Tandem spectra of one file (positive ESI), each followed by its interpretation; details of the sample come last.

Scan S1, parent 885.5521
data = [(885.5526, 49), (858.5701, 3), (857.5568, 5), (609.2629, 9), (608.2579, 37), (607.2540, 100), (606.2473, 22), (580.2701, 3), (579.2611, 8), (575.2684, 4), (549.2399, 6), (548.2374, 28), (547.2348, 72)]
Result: Ion C55H73N4O6+, likely [M+H]+ of C55H72N4O6; structure open. Elutes at 532 s.
Structure candidates for C55H72N4O6 [M+H]+, most likely first: 0.30 C=CC1=C(C)C2=NC1=CC1=NC(=C(CC)C1=CO)C=c1[nH]c3c(c1C)C(=O)C(C(=O)OC)C=3C1=NC(=C2)C(C)C1CCC(=O)OCC=C(C)CCCC(C)CCCC(C)CCCC(C)C | 0.07 C=CC1=C(C)C2=NC1=CC1=NC(=CC3=NC4=C(C5=NC(=C2)C(C)C5CCC(=O)OCC=C(C)CCCC(C)CCCC(C)CCCC(C)C)C(O)(C(=O)OC)C(=O)C4=C3C)C(CC)=C1C | 0.04 C=CC1=C2C=C3N=C(C=c4[nH]c5c(c4C)C(=O)C(C(=O)OC)C=5C4=NC(=CC(=N2)C1=CO)C(C)C4CCC(=O)OCC=C(C)CCCC(C)CCCC(C)CCCC(C)C)C(CC)=C3C | 0.59 none of these
Annotated peaks: 885.5526 precursor | 857.5568 C54H73N4O5+ loss of CO | 607.2540 C35H35N4O6+ | 606.2473 C35H34N4O6+• | 579.2611 C34H35N4O5+ | 547.2348 C33H31N4O4+

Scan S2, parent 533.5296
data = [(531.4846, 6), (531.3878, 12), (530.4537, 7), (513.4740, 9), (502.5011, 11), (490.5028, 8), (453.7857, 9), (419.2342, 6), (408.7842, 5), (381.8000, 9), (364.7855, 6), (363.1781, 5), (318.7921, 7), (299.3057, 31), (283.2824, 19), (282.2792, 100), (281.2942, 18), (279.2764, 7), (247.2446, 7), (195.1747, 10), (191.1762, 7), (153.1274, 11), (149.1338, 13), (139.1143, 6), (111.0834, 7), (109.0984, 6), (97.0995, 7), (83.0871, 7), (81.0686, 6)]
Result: Tentative composition C36H69O2+. This scan alone may not settle the call. Much of the strong signal is not assigned to this ion. Elutes at 529 s.

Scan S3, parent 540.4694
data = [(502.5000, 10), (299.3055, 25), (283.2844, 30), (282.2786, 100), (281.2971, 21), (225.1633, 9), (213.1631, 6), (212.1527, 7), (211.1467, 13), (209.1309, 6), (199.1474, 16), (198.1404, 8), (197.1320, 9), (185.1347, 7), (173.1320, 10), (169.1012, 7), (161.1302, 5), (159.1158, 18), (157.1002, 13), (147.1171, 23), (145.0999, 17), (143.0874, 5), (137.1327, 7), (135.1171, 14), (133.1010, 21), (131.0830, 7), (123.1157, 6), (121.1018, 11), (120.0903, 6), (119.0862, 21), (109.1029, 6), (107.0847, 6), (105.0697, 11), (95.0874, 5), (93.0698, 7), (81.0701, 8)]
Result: Fragments with one fitting formula: 173.1320 C13H17+, 169.1012 C13H13+, 147.1171 C11H15+, 137.1327 C10H17+, 135.1171 C10H15+, 133.1010 C10H13+, 121.1018 C9H13+, 119.0862 C9H11+, 105.0697 C8H9+, 93.0698 C7H9+, 81.0701 C6H9+. No confident formula. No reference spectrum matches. Elutes at 553 s.

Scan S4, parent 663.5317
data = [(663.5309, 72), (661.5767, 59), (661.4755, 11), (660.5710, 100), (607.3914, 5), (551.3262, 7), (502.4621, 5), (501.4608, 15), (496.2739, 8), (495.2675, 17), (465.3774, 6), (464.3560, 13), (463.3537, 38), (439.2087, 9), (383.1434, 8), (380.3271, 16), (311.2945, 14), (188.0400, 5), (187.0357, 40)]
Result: Tentative composition C42H72NaO4+. Another ion of the same compound would help confirm this. Elutes at 522 s.

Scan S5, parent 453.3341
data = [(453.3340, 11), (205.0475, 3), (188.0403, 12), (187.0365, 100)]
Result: Tentative composition C28H46NaO3+. Elutes at 535 s.
Structure candidates for C28H46O3 [M+Na]+, most likely first: 0.11 Cc1c(O)cc2c(c1C=O)OC(C)(CCCC(C)CCCC(C)CCCC(C)C)CC2 | 0.10 Cc1cc(O)c(C=O)c2c1OC(C)(CCCC(C)CCCC(C)CCCC(C)C)CC2 | 0.06 CC(=O)c1c(O)ccc2c1OC(C)(CCCC(C)CCCC(C)CCCC(C)C)CC2 | 0.04 CC(=O)c1cc2c(cc1O)OC(C)(CCCC(C)CCCC(C)CCCC(C)C)CC2 | 0.69 none of these
Annotated peaks: 453.3340 precursor | 187.0365 C9H8NaO3+

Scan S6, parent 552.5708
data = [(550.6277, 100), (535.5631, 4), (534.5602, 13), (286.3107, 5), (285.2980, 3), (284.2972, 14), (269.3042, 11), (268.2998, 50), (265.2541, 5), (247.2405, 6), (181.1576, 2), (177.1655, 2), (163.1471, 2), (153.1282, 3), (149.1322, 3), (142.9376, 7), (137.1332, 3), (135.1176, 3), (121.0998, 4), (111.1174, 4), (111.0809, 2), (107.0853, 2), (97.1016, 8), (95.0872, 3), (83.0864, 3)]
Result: Ion C36H74NO2+, likely [M+H]+ of C36H73NO2; structure open. Elutes at 531 s.

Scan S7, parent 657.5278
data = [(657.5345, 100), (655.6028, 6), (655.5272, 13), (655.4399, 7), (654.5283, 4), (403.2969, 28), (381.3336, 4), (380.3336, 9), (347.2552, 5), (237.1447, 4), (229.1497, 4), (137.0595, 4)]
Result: Tentative composition C42H71O5+. The selected precursor is its M+2 isotope peak. Elutes at 538 s.

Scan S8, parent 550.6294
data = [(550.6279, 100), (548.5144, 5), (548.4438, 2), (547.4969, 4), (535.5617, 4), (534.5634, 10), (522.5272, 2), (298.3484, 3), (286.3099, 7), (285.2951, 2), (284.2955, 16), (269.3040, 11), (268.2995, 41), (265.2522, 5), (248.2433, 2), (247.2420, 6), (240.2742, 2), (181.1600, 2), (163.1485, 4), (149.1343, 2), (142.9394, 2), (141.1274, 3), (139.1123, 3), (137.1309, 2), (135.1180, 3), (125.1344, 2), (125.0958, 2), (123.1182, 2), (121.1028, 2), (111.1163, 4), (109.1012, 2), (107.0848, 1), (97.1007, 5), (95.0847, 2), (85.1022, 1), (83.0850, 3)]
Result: Tentative composition C38H80N+. Elutes at 529 s.

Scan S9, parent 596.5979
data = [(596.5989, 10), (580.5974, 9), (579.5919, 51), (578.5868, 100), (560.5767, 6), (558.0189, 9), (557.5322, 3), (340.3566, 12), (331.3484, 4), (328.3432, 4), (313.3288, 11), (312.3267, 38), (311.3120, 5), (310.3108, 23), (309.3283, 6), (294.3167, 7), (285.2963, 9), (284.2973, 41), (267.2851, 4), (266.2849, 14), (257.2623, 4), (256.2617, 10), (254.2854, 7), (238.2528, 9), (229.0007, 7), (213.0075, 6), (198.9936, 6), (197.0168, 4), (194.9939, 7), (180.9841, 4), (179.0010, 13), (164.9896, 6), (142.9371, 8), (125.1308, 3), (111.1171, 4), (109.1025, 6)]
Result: Tentatively the lipid Cer 38:0;O2 (C38H77NO3, [M+H]+). Elutes at 552 s.
Annotated peaks: 596.5989 precursor | 578.5868 C38H76NO2+ loss of H2O | 560.5767 C38H74NO+ loss of 2 H2O | 340.3566 C22H46NO+ | 312.3267 C20H42NO+ | 310.3108 C20H40NO+ | 294.3167 C20H40N+ | 266.2849 C18H36N+ | 238.2528 C16H32N+ | 111.1171 C8H15+

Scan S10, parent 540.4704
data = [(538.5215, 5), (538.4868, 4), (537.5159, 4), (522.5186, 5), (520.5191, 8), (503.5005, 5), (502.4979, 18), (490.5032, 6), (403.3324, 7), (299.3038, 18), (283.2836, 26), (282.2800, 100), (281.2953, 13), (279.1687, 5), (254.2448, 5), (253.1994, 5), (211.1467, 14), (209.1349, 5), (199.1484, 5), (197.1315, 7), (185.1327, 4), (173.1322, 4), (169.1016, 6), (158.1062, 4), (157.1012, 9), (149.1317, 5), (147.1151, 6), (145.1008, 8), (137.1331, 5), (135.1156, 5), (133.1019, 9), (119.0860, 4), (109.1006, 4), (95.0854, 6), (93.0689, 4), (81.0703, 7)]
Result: Fragments with one fitting formula: 169.1016 C13H13+, 157.1012 C12H13+, 145.1008 C11H13+, 95.0854 C7H11+, 81.0703 C6H9+. No confident formula. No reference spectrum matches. Elutes at 537 s.

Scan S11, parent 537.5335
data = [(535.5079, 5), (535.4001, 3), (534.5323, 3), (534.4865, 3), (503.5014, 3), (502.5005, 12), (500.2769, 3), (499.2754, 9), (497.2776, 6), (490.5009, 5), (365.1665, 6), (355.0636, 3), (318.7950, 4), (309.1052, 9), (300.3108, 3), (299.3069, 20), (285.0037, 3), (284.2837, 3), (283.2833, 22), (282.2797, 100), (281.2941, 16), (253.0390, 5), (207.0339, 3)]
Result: [M+H]+ of C34H68N2O2; a weak lead is N-[2-(hexadecanoylamino)ethyl]hexadecanamide, CCCCCCCCCCCCCCCC(=O)NCCNC(=O)CCCCCCCCCCCCCCC or something close to it. Likely class: Fatty Acyls. This scan alone may not settle the call. Elutes at 512 s.
Structure candidates for C34H68N2O2 [M+H]+, most likely first: 0.67 N-[2-(hexadecanoylamino)ethyl]hexadecanamide, CCCCCCCCCCCCCCCC(=O)NCCNC(=O)CCCCCCCCCCCCCCC | 0.33 none of these
Annotated peaks: 299.3069 C18H39N2O+ | 282.2797 C18H36NO+ | 281.2941 C18H37N2+

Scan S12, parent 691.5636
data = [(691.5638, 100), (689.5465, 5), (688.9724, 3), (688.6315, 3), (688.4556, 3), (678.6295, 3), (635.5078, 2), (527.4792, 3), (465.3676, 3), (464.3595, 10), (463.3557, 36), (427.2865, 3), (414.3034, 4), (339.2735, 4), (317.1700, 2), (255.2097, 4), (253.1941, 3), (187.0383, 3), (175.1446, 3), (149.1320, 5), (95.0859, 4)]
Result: Fragments with one fitting formula: 149.1320 C11H17+, 95.0859 C7H11+. No confident formula. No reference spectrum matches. Elutes at 539 s.

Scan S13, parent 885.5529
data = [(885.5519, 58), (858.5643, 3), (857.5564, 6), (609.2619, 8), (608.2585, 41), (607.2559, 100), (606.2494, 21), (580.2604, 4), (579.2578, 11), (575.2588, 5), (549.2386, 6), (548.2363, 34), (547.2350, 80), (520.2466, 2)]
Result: Ion C55H73N4O6+, likely [M+H]+ of C55H72N4O6; structure open. Likely class: Tetrapyrroles and derivatives. Elutes at 530 s.
Structure candidates for C55H72N4O6 [M+H]+, most likely first: 0.30 C=CC1=C(C)C2=NC1=CC1=NC(=C(CC)C1=CO)C=c1[nH]c3c(c1C)C(=O)C(C(=O)OC)C=3C1=NC(=C2)C(C)C1CCC(=O)OCC=C(C)CCCC(C)CCCC(C)CCCC(C)C | 0.07 C=CC1=C(C)C2=NC1=CC1=NC(=CC3=NC4=C(C5=NC(=C2)C(C)C5CCC(=O)OCC=C(C)CCCC(C)CCCC(C)CCCC(C)C)C(O)(C(=O)OC)C(=O)C4=C3C)C(CC)=C1C | 0.04 C=CC1=C2C=C3N=C(C=c4[nH]c5c(c4C)C(=O)C(C(=O)OC)C=5C4=NC(=CC(=N2)C1=CO)C(C)C4CCC(=O)OCC=C(C)CCCC(C)CCCC(C)CCCC(C)C)C(CC)=C3C | 0.59 none of these
Annotated peaks: 885.5519 precursor | 857.5564 C54H73N4O5+ loss of CO | 607.2559 C35H35N4O6+ | 606.2494 C35H34N4O6+• | 579.2578 C34H35N4O5+ | 547.2350 C33H31N4O4+

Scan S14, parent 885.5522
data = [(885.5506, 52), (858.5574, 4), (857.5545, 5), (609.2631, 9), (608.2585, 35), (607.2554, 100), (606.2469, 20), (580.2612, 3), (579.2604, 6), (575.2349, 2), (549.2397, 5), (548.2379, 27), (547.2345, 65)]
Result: Ion C55H73N4O6+, likely [M+H]+ of C55H72N4O6; structure open. Likely class: Tetrapyrroles and derivatives. Elutes at 535 s.
Structure candidates for C55H72N4O6 [M+H]+, most likely first: 0.30 C=CC1=C(C)C2=NC1=CC1=NC(=C(CC)C1=CO)C=c1[nH]c3c(c1C)C(=O)C(C(=O)OC)C=3C1=NC(=C2)C(C)C1CCC(=O)OCC=C(C)CCCC(C)CCCC(C)CCCC(C)C | 0.07 C=CC1=C(C)C2=NC1=CC1=NC(=CC3=NC4=C(C5=NC(=C2)C(C)C5CCC(=O)OCC=C(C)CCCC(C)CCCC(C)CCCC(C)C)C(O)(C(=O)OC)C(=O)C4=C3C)C(CC)=C1C | 0.04 C=CC1=C2C=C3N=C(C=c4[nH]c5c(c4C)C(=O)C(C(=O)OC)C=5C4=NC(=CC(=N2)C1=CO)C(C)C4CCC(=O)OCC=C(C)CCCC(C)CCCC(C)CCCC(C)C)C(CC)=C3C | 0.59 none of these
Annotated peaks: 885.5506 precursor | 857.5545 C54H73N4O5+ loss of CO | 607.2554 C35H35N4O6+ | 606.2469 C35H34N4O6+• | 579.2604 C34H35N4O5+ | 547.2345 C33H31N4O4+

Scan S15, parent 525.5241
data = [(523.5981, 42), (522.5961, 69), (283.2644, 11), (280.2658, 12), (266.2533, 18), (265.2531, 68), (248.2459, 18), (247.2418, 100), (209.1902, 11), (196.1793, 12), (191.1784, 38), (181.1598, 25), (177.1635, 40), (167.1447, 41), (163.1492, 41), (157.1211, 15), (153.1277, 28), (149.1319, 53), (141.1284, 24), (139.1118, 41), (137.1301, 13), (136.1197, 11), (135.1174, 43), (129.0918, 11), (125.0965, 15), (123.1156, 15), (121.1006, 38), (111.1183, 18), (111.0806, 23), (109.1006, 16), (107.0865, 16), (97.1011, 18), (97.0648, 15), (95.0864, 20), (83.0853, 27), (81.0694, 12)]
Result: Fragments with one fitting formula: 153.1277 C10H17O+, 149.1319 C11H17+, 139.1118 C9H15O+, 135.1174 C10H15+, 125.0965 C8H13O+, 121.1006 C9H13+, 111.0806 C7H11O+, 109.1006 C8H13+, 97.1011 C7H13+, 97.0648 C6H9O+, 83.0853 C6H11+, 81.0694 C6H9+. No confident formula. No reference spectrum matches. Elutes at 526 s.

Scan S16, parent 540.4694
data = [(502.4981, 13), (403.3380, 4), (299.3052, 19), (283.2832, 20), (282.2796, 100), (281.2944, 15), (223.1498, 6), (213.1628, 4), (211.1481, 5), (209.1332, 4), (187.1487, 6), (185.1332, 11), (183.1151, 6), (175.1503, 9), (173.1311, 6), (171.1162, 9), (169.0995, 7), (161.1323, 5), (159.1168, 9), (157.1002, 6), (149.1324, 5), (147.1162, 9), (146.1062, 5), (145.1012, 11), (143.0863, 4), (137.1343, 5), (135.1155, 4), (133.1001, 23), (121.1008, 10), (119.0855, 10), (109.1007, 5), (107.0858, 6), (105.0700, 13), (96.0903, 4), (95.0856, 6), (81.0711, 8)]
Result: Fragments with one fitting formula: 171.1162 C13H15+, 161.1323 C12H17+, 159.1168 C12H15+, 149.1324 C11H17+, 147.1162 C11H15+, 145.1012 C11H13+, 121.1008 C9H13+, 119.0855 C9H11+, 107.0858 C8H11+, 105.0700 C8H9+, 95.0856 C7H11+. No confident formula. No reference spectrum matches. Elutes at 552 s.
